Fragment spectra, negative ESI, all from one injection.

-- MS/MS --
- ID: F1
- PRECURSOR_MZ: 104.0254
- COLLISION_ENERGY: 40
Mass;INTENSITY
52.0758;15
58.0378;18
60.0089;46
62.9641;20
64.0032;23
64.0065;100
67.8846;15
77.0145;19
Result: Ion formula probably C5H2N3-. RT = 2.9 min

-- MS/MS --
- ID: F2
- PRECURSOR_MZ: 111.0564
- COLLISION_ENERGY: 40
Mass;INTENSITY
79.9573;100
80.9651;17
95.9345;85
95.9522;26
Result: Ion formula C5H7N2O-; adduct and structure open. This scan alone may not settle the call. The spectrum may be mixed. RT = 2.9 min

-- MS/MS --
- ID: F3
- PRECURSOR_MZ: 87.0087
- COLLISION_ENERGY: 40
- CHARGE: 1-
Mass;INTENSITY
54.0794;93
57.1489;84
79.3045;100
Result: Ion formula C3H3O3-; adduct and structure open. This scan alone may not settle the call. Much of the strong signal is not assigned to this ion. RT = 3.0 min

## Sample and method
Acquired on: Thermo Q Exactive HF-X Orbitrap
Sample: method: data-dependent MS/MS, negative mode; run type: pooled QC; material: Brain; chromatography: HILIC; SeQuant ZIC- pHILIC (150 x 2.1mm,5um)
Data set: Balancing brain metabolic states during sickness and recovery sleep
Accession: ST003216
